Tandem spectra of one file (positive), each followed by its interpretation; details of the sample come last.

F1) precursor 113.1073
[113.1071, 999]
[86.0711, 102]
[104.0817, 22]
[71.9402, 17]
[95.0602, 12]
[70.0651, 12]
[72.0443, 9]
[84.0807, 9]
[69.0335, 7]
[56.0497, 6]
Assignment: Peaks explained: 84.0807 C5H10N+, 70.0651 C4H8N+, 56.0497 C3H6N+. Best ion formula, uncertain: C6H13N2+. Eluted at 0.2 min.

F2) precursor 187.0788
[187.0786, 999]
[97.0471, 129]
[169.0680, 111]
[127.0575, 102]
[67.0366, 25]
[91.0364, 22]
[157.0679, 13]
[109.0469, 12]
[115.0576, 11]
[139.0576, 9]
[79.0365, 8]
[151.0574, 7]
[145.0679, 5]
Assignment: Mass differences fit H2O to 169.0680, C2H4O2 to 127.0575. Eluted at 0.3 min.

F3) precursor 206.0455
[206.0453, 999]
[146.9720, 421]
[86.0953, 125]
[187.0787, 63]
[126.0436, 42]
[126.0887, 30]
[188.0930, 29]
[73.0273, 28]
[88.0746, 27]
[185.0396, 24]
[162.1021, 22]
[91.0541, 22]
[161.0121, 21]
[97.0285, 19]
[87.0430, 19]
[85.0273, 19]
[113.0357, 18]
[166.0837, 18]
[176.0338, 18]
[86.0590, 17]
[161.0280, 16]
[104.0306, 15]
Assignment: Mass differences fit C3H9N to 146.9720. Fragments: 146.9720 C2H4NaO4S+, 126.0887 C5H13NNaO+, 73.0273 C3H5O2+. Best ion formula, uncertain: C5H13NNaO4S+. (p = 0.68). Eluted at 0.3 min.
Chance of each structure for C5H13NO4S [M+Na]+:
choline sulfate, C[N+](C)(C)CCOS(=O)(=O)[O-], p=0.47
other, p=0.53

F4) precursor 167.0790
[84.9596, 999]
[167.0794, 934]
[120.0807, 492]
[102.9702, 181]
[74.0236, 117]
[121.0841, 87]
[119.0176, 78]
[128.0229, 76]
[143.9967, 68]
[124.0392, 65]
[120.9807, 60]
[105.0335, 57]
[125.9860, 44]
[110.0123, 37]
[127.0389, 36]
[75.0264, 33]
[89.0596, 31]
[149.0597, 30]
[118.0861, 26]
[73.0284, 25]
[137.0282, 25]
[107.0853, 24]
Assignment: Composition C6H12N2NaO2+; not identified further. This ion alone may not settle the call. Much of the strong signal is not assigned to this ion. Eluted at 0.3 min.

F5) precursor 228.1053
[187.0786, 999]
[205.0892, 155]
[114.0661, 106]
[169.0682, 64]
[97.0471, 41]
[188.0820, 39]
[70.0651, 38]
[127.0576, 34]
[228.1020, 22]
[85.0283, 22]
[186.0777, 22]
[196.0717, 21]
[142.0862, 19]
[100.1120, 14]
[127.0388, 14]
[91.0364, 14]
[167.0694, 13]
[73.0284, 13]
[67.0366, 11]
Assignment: Small ions: 114.0661 C4H8N3O+. Tentative formulas, best first: C11H18NO2S+ (score 0.32, explains 54%). Eluted at 0.3 min.

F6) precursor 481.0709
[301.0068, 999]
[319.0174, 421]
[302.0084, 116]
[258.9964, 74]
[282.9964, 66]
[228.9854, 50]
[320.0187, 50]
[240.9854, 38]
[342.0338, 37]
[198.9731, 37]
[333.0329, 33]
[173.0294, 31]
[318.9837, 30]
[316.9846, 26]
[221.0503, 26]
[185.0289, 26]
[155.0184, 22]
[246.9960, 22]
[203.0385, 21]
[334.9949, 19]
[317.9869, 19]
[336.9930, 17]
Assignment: Mass differences fit C6H10O5 to 319.0174, C6H12O6 to 301.0068. Eluted at 0.3 min.

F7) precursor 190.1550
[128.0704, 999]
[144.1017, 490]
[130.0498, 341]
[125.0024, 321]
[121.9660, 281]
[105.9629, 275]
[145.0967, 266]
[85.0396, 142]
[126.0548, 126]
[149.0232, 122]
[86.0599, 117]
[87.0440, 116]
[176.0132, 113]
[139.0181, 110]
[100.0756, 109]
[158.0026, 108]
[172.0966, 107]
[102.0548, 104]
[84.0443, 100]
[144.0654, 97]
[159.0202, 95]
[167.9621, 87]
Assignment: Mass differences fit C2H7N to 145.0967. Small ions: 145.0967 C6H13N2O2+, 144.1017 C7H14NO2+, 86.0599 C4H8NO+. Eluted at 0.4 min.

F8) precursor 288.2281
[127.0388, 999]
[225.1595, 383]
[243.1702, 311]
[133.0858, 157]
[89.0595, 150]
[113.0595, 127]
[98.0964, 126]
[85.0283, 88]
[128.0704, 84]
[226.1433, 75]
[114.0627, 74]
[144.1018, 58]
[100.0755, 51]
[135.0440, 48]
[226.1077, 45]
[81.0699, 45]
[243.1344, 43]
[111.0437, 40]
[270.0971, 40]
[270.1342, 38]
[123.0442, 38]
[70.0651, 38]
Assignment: Mass differences fit C2H7N to 243.1702. Small ions: 133.0858 C6H13O3+, 113.0595 C6H9O2+, 89.0595 C4H9O2+. Possible markers: 133.0858 (polyethylene glycol unit), 89.0595 (polyethylene glycol unit). Eluted at 0.5 min.

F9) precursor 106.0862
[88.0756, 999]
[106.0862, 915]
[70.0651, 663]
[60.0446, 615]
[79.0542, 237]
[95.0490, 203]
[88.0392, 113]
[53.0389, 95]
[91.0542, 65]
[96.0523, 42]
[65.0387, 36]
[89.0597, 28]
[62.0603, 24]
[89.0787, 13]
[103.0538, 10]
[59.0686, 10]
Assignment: Mass differences fit H2O to 88.0756, 2 H2O to 70.0651, C2H6O to 60.0446. Assigned ions: 88.0756 C4H10NO+, 70.0651 C4H8N+, 60.0446 C2H6NO+, 53.0389 C4H5+. Likely Diethanolamine, OCCNCCO (C4H11NO2, [M+H]+). (p = 0.84). Eluted at 0.6 min.
Chance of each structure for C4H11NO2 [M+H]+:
Diethanolamine, OCCNCCO, p=0.84
other, p=0.16

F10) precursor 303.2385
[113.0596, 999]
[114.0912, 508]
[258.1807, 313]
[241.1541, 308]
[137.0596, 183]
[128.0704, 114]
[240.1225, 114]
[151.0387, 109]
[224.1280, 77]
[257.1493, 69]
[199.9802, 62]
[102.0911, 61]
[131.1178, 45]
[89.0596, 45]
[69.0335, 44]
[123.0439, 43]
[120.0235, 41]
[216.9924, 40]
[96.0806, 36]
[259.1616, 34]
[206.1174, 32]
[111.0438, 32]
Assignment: Mass differences fit C2H7N to 258.1807. Small ions: 128.0704 C6H10NO2+, 114.0912 C6H12NO+, 102.0911 C5H12NO+. Tentative formulas, best first: C14H31N4O3+ (score 0.19, explains 67%). Eluted at 0.7 min.

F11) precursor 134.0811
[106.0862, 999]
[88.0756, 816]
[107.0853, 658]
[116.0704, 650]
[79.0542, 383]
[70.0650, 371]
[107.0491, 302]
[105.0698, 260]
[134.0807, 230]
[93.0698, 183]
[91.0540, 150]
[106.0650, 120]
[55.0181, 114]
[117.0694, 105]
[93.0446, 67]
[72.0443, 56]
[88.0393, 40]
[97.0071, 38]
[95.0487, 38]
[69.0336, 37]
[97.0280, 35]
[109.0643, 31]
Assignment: Mass differences fit H2O to 116.0704, CO to 106.0862, CH2O2 to 88.0756, CH2O2 + H2O to 70.0650. Best ion formula, uncertain: C5H12NO3+. Possibly formed in the source. (p = 0.63). Eluted at 1.1 min.

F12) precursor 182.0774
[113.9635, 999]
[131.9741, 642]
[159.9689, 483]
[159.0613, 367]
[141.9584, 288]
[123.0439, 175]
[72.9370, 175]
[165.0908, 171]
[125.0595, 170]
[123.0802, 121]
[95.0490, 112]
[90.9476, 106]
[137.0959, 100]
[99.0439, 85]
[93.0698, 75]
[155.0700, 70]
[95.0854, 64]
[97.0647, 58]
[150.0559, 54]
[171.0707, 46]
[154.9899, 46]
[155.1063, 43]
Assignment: Small ions: 137.0959 C9H13O+, 123.0802 C8H11O+, 99.0439 C5H7O2+. Eluted at 1.2 min.

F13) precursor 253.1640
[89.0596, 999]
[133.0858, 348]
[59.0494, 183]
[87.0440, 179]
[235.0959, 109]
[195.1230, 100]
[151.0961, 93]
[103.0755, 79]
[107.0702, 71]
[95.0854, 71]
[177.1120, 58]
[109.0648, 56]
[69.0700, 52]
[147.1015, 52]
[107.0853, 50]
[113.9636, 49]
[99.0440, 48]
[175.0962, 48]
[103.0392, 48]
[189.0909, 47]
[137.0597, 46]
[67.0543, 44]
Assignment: Likely 2,5,8,11,14-Pentaoxahexadecan-16-ol, COCCOCCOCCOCCOCCO (C11H24O6, [M+H]+). Likely class: Organooxygen compounds. A better scan would help confirm this. (p = 0.86). Eluted at 1.4 min.
Chance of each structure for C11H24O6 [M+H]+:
2,5,8,11,14-Pentaoxahexadecan-16-ol, COCCOCCOCCOCCOCCO, p=0.86
other, p=0.14

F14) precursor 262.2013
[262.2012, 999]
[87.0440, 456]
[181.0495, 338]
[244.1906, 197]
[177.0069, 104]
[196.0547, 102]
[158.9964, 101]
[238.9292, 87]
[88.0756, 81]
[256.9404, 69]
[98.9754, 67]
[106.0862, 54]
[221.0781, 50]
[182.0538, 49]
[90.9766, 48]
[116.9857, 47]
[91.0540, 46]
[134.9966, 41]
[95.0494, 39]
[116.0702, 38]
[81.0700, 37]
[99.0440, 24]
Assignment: Mass differences fit H2O to 244.1906. Fragments: 244.1906 C13H26NO3+, 88.0756 C4H10NO+, 87.0440 C4H7O2+. Best ion formula, uncertain: C13H28NO4+. Eluted at 1.5 min.

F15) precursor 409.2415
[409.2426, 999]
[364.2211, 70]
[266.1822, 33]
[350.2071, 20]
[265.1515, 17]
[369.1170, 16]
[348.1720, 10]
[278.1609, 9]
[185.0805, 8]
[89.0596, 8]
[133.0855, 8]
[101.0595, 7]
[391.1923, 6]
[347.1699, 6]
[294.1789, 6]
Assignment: Mass differences fit CH3NO to 364.2211. Fragments: 364.2211 C17H31N3NaO4+, 350.2071 C18H28N3O4+, 265.1515 C12H22N2NaO3+. Ion C18H34N4NaO5+, likely [M+Na]+ of C18H34N4O5; structure open. (p = 0.78). Eluted at 2.1 min.

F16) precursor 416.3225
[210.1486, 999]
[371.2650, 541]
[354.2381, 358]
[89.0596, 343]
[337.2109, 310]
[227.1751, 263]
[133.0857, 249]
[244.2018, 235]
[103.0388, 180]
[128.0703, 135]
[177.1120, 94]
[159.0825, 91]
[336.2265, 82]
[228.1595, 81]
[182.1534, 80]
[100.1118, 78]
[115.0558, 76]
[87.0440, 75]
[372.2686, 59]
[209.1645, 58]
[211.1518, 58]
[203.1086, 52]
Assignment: Mass differences fit C2H7N to 371.2650. Small ions: 133.0857 C6H13O3+, 103.0388 C4H7O3+, 89.0596 C4H9O2+. Possible markers: 133.0857 (polyethylene glycol unit), 89.0596 (polyethylene glycol unit). Eluted at 2.5 min.

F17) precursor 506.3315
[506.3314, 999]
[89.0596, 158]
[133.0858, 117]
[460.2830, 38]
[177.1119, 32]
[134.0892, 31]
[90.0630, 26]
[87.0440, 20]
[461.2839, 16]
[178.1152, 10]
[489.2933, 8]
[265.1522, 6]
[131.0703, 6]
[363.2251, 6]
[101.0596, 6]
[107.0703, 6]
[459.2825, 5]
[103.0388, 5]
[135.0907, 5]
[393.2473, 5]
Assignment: Ion C24H45N5NaO5+, likely [M+Na]+ of C24H45N5O5; structure open. This ion alone may not settle the call. (p = 0.79). Eluted at 2.9 min.

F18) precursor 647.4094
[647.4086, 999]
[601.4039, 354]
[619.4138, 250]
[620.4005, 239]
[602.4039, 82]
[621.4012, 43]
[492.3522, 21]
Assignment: Mass differences fit CO to 619.4138, CH2O2 to 601.4039. Ion C31H56N6NaO7+, likely [M+Na]+ of C31H56N6O7; structure open. This ion alone may not settle the call. (p = 0.76). Eluted at 3.4 min.

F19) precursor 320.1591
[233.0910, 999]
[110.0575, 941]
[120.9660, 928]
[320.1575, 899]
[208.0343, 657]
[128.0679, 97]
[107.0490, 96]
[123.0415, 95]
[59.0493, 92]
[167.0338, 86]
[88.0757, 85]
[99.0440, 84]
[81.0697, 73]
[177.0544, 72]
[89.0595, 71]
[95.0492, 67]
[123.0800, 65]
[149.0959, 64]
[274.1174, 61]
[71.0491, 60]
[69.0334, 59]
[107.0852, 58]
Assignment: Small ions: 107.0490 C7H7O+, 88.0757 C4H10NO+, 59.0493 C3H7O+. Eluted at 3.6 min.

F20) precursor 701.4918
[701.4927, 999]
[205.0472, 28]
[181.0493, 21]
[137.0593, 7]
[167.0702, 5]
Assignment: Ion C36H66N6NaO6+, likely [M+Na]+ of C36H66N6O6; structure open. This ion alone may not settle the call. (p = 0.73). Eluted at 3.6 min.

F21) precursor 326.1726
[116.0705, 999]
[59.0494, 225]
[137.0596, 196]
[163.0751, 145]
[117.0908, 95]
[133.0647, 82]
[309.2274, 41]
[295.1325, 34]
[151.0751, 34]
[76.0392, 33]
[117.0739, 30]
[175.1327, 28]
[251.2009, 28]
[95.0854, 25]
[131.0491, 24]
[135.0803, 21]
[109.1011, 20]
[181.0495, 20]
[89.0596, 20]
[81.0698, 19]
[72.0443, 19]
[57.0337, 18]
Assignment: Small ions: 117.0908 C6H13O2+, 116.0705 C5H10NO2+, 59.0494 C3H7O+. Eluted at 3.7 min.

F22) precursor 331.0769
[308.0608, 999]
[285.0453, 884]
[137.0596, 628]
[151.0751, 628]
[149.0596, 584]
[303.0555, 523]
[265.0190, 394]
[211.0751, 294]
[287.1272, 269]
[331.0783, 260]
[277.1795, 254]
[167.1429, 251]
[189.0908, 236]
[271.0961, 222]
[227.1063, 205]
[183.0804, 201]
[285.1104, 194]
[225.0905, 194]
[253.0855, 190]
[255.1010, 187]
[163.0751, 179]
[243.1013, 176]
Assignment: Small ions: 137.0596 C8H9O2+. Eluted at 3.8 min.

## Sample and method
Source given for the study: built environment
MS platform: Q Exactive
Material: cloth surface swab
Extract: 50% ethanol
Surface location: elevatorFloor
Setting: research building
Method: C18 positive ESI Q Exactive Plus
Dataset: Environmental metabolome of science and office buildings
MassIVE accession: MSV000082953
